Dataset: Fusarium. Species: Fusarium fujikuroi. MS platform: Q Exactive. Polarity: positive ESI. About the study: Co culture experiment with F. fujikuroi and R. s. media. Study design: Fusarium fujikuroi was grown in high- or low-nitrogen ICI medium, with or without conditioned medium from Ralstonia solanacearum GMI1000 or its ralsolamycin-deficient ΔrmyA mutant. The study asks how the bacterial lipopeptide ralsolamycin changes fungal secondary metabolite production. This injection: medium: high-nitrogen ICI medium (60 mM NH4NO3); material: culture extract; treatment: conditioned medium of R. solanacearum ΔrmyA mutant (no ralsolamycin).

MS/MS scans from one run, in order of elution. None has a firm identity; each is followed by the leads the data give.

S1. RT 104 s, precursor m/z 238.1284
204.0953 | 6%
203.0917 | 48% = C9H15O5+ (loss of H2O + NH3)
178.9659 | 8%
176.9697 | 7%
166.0170 | 23%
159.0765 | 13%
149.0633 | 10%
130.0584 | 8%
129.0551 | 100% = C6H9O3+
123.0559 | 7%
121.0323 | 7%
120.0812 | 22%
120.0119 | 22%
111.0446 | 12% = C6H7O2+
105.0375 | 91%
103.0397 | 7% = C4H7O3+
93.0554 | 8% = C3H9O3+
85.0656 | 6% = C5H9O+
Which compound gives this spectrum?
Best ion formula, uncertain: C9H20NO6+. (p = 0.54)

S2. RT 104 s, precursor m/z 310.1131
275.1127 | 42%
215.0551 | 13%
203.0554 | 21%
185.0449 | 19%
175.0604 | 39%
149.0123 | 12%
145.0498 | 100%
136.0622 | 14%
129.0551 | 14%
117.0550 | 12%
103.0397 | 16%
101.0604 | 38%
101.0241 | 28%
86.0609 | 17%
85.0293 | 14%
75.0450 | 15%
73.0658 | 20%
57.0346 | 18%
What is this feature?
Small ions: 117.0550 C5H9O3+, 103.0397 C4H7O3+, 101.0604 C5H9O2+, 101.0241 C4H5O3+, 86.0609 C4H8NO+, 85.0293 C4H5O2+, 75.0450 C3H7O2+, 73.0658 C4H9O+, 57.0346 C3H5O+.

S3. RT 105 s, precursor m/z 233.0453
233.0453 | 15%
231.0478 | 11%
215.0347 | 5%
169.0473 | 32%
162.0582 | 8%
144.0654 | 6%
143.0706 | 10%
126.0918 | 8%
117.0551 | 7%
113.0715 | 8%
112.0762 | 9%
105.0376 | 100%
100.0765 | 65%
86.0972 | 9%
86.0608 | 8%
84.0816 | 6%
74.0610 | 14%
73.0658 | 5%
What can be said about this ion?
Small ions: 144.0654 C6H10NO3+, 113.0715 C5H9N2O+, 100.0765 C5H10NO+, 86.0608 C4H8NO+, 84.0816 C5H10N+, 74.0610 C3H8NO+.

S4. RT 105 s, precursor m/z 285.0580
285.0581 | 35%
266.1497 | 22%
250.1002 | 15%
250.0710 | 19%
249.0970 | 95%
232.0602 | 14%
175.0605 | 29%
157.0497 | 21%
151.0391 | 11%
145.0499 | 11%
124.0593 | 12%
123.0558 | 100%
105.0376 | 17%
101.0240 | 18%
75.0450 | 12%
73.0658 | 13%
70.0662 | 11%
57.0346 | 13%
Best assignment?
Small ions: 101.0240 C4H5O3+, 75.0450 C3H7O2+, 73.0658 C4H9O+, 70.0662 C4H8N+, 57.0346 C3H5O+.

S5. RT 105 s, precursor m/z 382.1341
257.0655 | 41% = C11H13O7+
227.0552 | 20%
215.0553 | 36% = C9H11O6+
203.0555 | 19% = C8H11O6+
191.0551 | 24% = C7H11O6+
187.0604 | 30% = C8H11O5+
185.0446 | 29% = C8H9O5+
175.0604 | 29% = C7H11O5+
157.0497 | 18% = C7H9O4+
145.0498 | 100% = C6H9O4+
131.0343 | 18% = C5H7O4+
117.0551 | 24% = C5H9O3+
105.0375 | 27%
103.0397 | 20% = C4H7O3+
101.0242 | 20% = C4H5O3+
100.1128 | 34%
90.0558 | 33%
57.0346 | 26% = C3H5O+
Identity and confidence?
Best ion formula, uncertain: C14H24NO11+. (p = 0.82)

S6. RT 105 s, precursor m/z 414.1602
361.1137 | 45% = C15H21O10+ (loss of 2 H2O + NH3)
287.0768 | 34% = C12H15O8+
250.9672 | 34%
237.9879 | 50%
199.0607 | 39% = C9H11O5+
191.0555 | 65% = C7H11O6+
189.0760 | 37% = C8H13O5+
187.0608 | 49% = C8H11O5+
175.0605 | 62% = C7H11O5+
173.0445 | 34% = C7H9O5+
150.9511 | 45%
145.0499 | 86% = C6H9O4+
132.1024 | 73%
117.0551 | 100% = C5H9O3+
103.0397 | 36% = C4H7O3+
90.0559 | 46%
86.0973 | 48%
57.0346 | 34% = C3H5O+
What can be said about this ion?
Best ion formula, uncertain: C15H28NO12+. (p = 0.84)

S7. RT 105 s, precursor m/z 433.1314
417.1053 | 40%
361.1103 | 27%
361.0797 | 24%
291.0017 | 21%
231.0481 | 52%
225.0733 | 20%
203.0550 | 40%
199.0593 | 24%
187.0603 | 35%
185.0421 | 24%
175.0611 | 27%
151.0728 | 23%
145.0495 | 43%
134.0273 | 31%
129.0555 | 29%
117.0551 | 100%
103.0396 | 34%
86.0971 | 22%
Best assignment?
Small ions: 129.0555 C6H9O3+, 117.0551 C5H9O3+, 103.0396 C4H7O3+, 86.0971 C5H12N+.

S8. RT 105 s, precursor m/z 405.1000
405.0992 | 100% = C14H22NaO12+ precursor
403.1209 | 3%
389.1052 | 6%
387.0885 | 10%
343.0990 | 3%
325.1195 | 3%
317.1207 | 2% = C12H22NaO8+ (loss of C2O4)
313.0897 | 4% = C12H18NaO8+ (loss of C2H4O4)
313.0523 | 2% = C11H14NaO9+ (loss of C3H8O3)
305.0843 | 3% = C10H18NaO9+
291.0003 | 3%
289.0895 | 4% = C10H18NaO8+
271.0792 | 5% = C10H16NaO7+
243.0836 | 2% = C9H16NaO6+
243.0481 | 2% = C8H12NaO7+
231.0477 | 9% = C7H12NaO7+
215.0527 | 4% = C7H12NaO6+
145.0497 | 2% = C6H9O4+
What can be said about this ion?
Likely formula C14H22O12 ([M+Na]+, ion C14H22NaO12+). Another ion of the same compound would help confirm this. (p = 0.89)
